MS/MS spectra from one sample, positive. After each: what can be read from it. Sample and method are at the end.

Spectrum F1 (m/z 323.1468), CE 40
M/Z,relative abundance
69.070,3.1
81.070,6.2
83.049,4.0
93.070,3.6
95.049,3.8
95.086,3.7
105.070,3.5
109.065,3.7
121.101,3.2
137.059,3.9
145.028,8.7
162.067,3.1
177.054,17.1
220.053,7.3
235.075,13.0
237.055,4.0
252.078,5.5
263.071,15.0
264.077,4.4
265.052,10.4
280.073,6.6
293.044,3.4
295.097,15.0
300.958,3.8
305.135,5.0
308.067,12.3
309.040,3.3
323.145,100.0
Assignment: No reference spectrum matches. No confident formula. Fragments with one fitting formula: 121.101 C9H13+, 105.070 C8H9+, 95.086 C7H11+, 93.070 C7H9+, 83.049 C5H7O+, 81.070 C6H9+, 69.070 C5H9+. The spectrum may be mixed. Eluted at 335 s.

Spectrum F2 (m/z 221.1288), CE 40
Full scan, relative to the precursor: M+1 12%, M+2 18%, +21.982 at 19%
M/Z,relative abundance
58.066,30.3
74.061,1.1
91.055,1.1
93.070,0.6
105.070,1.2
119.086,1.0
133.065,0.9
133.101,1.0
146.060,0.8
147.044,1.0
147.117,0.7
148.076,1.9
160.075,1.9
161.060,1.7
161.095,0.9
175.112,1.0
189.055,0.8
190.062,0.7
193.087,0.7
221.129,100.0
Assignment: Tentatively O=c1cccc2n1CC1CC2CN(CO)C1 (C12H16N2O2, [M+H]+). (p = 0.64). Eluted at 332 s.
Structure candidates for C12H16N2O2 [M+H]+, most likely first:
  O=c1cccc2n1CC1CC2CN(CO)C1 64%
  other 36%
Fragment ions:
  221.129 precursor
  161.060 C10H9O2+ (loss of C2H8N2)
  160.075 C10H10NO+ (loss of C2H7NO)
  148.076 C9H10NO+ (loss of C3H7NO)
  58.066 C3H8N+

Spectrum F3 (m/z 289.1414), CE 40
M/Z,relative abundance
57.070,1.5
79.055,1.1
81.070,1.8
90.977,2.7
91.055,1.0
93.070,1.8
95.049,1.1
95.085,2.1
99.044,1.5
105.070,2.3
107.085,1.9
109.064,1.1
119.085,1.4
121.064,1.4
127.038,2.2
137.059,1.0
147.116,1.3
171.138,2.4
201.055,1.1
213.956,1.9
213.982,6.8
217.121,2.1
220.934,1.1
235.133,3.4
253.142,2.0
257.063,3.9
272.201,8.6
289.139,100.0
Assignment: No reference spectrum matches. No confident formula. Fragments with one fitting formula: 107.085 C8H11+, 105.070 C8H9+, 95.085 C7H11+, 93.070 C7H9+, 91.055 C7H7+, 81.070 C6H9+, 79.055 C6H7+, 57.070 C4H9+. The spectrum may be mixed. Eluted at 334 s.

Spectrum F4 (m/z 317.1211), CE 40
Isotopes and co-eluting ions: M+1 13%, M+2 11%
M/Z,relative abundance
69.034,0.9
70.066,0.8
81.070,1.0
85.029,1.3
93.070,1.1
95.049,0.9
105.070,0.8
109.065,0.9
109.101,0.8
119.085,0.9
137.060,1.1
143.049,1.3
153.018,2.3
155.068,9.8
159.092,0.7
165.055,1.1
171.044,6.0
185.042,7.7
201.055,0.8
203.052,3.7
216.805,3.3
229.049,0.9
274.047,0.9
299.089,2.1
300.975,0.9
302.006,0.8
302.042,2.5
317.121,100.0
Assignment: C12H22NaO8+; most likely C12H22O8 as [M+Na]+. No structure assigned. This scan alone may not settle the call. (p = 0.89). Eluted at 334 s.
Fragment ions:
  317.121 precursor
  203.052 C6H12NaO6+
  185.042 C6H10NaO5+
  171.044 C11H7O2+
  165.055 C9H9O3+
  155.068 C6H12NaO3+
  153.018 C7H5O4+
  143.049 C10H7O+
  137.060 C8H9O2+
  119.085 C9H11+
  109.101 C8H13+
  109.065 C7H9O+
  105.070 C8H9+
  95.049 C6H7O+
  93.070 C7H9+
  85.029 C4H5O2+
  81.070 C6H9+
  69.034 C4H5O+

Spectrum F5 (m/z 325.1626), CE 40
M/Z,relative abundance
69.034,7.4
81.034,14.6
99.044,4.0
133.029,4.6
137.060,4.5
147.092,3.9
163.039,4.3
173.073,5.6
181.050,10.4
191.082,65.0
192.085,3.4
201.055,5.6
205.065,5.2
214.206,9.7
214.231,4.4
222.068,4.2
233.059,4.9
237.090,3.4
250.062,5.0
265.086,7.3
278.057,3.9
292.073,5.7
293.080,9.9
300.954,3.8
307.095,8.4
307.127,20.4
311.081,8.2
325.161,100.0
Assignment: Ion formula probably C15H26NaO6+. This scan alone may not settle the call. The spectrum may be mixed. Eluted at 333 s.

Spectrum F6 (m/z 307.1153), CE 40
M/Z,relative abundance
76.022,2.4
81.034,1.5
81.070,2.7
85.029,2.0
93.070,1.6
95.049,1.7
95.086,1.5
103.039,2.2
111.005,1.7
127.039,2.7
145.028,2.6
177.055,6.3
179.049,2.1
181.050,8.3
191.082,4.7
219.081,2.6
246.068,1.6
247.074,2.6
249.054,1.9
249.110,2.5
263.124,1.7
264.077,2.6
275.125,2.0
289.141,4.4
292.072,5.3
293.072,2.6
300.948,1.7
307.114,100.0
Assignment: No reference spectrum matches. No confident formula. Fragments with one fitting formula: 103.039 C4H7O3+, 95.086 C7H11+, 95.049 C6H7O+, 93.070 C7H9+, 85.029 C4H5O2+, 81.070 C6H9+, 81.034 C5H5O+. The spectrum may be mixed. Eluted at 335 s.

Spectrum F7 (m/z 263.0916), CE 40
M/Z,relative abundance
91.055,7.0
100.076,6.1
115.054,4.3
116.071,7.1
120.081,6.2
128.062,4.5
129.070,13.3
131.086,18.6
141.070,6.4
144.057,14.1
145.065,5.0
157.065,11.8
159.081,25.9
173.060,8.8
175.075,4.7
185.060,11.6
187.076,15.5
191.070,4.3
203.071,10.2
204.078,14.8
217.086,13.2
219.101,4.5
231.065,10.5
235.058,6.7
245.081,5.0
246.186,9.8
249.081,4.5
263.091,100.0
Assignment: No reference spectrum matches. No confident formula. Losses from the precursor: CH4O to 231.065, CH2O2 to 217.086, C2H4O2 to 203.071. Fragments with one fitting formula: 141.070 C11H9+, 131.086 C10H11+, 129.070 C10H9+, 120.081 C8H10N+, 116.071 C5H10NO2+, 115.054 C9H7+, 100.076 C5H10NO+, 91.055 C7H7+. The spectrum may be mixed. Eluted at 334 s.

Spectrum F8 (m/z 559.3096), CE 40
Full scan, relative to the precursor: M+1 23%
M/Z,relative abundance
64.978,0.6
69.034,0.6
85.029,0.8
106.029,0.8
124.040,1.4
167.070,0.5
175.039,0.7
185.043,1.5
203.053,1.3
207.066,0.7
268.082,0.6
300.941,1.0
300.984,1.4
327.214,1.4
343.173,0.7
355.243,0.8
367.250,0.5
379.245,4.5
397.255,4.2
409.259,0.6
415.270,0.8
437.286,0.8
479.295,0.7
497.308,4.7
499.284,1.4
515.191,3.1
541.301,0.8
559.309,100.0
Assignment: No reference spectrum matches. No confident formula. Losses from the precursor: H2O to 541.301. Fragments with one fitting formula: 124.040 C6H6NO2+, 85.029 C4H5O2+, 69.034 C4H5O+. Eluted at 336 s.

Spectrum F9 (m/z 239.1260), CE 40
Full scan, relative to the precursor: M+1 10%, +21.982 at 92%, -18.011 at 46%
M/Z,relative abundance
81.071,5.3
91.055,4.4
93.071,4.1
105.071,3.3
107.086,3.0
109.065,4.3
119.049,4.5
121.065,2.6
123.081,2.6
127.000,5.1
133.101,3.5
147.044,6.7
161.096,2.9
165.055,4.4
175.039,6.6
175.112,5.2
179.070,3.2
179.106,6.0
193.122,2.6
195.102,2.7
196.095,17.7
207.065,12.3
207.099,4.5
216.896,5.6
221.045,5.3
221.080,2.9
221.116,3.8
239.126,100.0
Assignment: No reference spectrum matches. No confident formula. Losses from the precursor: H2O to 221.116, CH4O to 207.099, C2H4O2 to 179.106. Fragments with one fitting formula: 133.101 C10H13+, 81.071 C6H9+. Eluted at 332 s.

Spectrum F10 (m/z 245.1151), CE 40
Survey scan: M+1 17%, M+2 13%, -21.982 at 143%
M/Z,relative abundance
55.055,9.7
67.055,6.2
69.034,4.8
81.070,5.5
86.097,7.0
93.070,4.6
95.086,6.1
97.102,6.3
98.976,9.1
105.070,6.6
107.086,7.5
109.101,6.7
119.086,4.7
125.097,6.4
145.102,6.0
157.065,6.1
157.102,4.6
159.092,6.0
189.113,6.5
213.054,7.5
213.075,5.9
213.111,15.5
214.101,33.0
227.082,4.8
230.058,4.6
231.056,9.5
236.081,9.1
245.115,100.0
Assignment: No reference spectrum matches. No confident formula. Fragments with one fitting formula: 145.102 C11H13+, 125.097 C8H13O+, 119.086 C9H11+, 109.101 C8H13+, 107.086 C8H11+, 105.070 C8H9+, 97.102 C7H13+, 95.086 C7H11+, 93.070 C7H9+, 86.097 C5H12N+, 81.070 C6H9+, 69.034 C4H5O+, 67.055 C5H7+, 55.055 C4H7+. Eluted at 337 s.

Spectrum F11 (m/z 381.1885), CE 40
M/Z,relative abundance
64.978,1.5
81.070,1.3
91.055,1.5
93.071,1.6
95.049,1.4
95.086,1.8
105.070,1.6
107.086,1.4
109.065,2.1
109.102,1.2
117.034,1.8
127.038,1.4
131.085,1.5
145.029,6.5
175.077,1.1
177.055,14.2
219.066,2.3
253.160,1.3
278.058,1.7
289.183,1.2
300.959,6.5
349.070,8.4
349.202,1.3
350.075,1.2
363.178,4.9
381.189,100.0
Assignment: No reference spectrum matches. No confident formula. Losses from the precursor: H2O to 363.178. Fragments with one fitting formula: 131.085 C10H11+, 109.102 C8H13+, 109.065 C7H9O+, 107.086 C8H11+, 105.070 C8H9+, 95.086 C7H11+, 95.049 C6H7O+, 93.071 C7H9+, 91.055 C7H7+, 81.070 C6H9+. The spectrum may be mixed. Eluted at 336 s.

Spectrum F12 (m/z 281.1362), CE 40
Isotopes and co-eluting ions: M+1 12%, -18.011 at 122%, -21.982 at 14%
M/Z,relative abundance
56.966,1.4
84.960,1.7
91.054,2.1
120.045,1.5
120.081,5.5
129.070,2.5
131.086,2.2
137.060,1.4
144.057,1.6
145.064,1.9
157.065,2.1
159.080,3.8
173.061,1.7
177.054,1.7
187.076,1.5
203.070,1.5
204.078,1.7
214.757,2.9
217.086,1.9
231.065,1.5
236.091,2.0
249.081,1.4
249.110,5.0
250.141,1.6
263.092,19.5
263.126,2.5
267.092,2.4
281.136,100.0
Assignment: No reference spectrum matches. No confident formula. Losses from the precursor: H2O to 263.126, CH4O to 249.110. Fragments with one fitting formula: 131.086 C10H11+, 129.070 C10H9+, 120.081 C8H10N+, 91.054 C7H7+. Eluted at 335 s.

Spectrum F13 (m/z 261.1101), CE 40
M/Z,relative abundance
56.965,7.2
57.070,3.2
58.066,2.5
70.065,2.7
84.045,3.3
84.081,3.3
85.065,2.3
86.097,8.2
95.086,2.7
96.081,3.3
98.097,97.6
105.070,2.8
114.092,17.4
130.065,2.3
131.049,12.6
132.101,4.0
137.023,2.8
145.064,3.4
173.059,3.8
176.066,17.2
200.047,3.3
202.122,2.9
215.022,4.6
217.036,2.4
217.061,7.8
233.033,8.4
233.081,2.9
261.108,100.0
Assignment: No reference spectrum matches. No confident formula. Fragments with one fitting formula: 114.092 C6H12NO+, 98.097 C6H12N+, 86.097 C5H12N+. The spectrum may be mixed. Eluted at 332 s.

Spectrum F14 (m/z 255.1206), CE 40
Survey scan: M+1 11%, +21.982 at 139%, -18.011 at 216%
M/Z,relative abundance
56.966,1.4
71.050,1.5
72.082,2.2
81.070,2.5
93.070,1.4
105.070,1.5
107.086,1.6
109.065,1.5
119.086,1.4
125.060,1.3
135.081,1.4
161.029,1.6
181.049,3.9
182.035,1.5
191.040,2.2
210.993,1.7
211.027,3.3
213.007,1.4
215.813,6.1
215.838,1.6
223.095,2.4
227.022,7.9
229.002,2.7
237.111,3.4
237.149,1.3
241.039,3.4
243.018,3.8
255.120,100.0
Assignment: Ion formula probably C11H20NaO5+. This ion alone may not settle the call. Eluted at 332 s.

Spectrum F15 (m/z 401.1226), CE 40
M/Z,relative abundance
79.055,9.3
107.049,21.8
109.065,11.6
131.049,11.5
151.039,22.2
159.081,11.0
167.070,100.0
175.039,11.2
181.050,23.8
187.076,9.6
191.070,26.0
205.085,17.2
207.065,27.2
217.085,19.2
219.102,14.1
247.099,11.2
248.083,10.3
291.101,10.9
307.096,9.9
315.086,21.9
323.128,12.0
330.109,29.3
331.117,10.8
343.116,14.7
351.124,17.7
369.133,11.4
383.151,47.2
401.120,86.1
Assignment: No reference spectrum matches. No confident formula. Fragments with one fitting formula: 109.065 C7H9O+, 107.049 C7H7O+, 79.055 C6H7+. The spectrum may be mixed. Eluted at 337 s.

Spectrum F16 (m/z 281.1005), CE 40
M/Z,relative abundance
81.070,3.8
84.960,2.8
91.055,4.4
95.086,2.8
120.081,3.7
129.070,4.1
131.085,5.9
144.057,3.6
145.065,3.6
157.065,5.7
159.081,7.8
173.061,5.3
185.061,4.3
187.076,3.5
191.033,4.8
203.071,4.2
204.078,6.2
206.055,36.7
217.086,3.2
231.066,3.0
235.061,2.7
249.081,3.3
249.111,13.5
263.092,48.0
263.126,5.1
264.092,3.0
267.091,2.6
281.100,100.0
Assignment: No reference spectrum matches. No confident formula. Fragments with one fitting formula: 131.085 C10H11+, 129.070 C10H9+, 120.081 C8H10N+, 95.086 C7H11+, 91.055 C7H7+, 81.070 C6H9+. The spectrum may be mixed. Eluted at 337 s.

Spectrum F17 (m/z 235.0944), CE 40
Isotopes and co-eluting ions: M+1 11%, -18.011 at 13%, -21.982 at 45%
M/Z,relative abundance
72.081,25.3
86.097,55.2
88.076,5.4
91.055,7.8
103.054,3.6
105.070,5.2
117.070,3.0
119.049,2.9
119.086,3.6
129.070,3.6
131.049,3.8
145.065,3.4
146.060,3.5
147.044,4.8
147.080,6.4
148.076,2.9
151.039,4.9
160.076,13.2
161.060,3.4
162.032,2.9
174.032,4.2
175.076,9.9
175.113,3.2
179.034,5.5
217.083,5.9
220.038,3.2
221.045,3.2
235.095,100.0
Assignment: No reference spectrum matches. No confident formula. Fragments with one fitting formula: 119.086 C9H11+, 105.070 C8H9+, 91.055 C7H7+, 88.076 C4H10NO+, 86.097 C5H12N+, 72.081 C4H10N+. Eluted at 333 s.

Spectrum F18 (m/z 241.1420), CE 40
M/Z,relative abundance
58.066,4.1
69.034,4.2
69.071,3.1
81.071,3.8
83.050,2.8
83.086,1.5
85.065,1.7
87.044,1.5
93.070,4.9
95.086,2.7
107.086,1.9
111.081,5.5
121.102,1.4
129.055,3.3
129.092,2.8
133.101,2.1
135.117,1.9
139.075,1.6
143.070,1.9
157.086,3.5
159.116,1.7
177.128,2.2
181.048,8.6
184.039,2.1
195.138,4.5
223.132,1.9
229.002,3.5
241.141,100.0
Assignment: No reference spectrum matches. No confident formula. Losses from the precursor: CH2O2 to 195.138. Fragments with one fitting formula: 157.086 C8H13O3+, 135.117 C10H15+, 133.101 C10H13+, 129.092 C7H13O2+, 121.102 C9H13+, 111.081 C7H11O+, 107.086 C8H11+, 95.086 C7H11+, 93.070 C7H9+, 87.044 C4H7O2+, 85.065 C5H9O+, 83.086 C6H11+, 69.071 C5H9+, 58.066 C3H8N+. The spectrum may be mixed. Eluted at 336 s.

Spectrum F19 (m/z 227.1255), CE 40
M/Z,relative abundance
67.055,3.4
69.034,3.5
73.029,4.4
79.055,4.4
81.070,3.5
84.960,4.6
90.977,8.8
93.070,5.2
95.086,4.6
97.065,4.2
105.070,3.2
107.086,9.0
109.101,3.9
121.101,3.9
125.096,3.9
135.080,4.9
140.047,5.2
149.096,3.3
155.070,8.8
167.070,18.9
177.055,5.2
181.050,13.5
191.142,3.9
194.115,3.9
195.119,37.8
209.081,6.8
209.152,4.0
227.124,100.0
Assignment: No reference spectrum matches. No confident formula. Fragments with one fitting formula: 73.029 C3H5O2+. The spectrum may be mixed. Eluted at 333 s.

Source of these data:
Organism or sample type: Triticum aestivum
MS platform: Thermo Q Exactive HF-X Orbitrap
This injection: extract: 80% methanol; material: grain; strain: Zhengmai 7698; method: positive polarity, C18; cultivar: ZM7698; sample source: wheat grains
Project: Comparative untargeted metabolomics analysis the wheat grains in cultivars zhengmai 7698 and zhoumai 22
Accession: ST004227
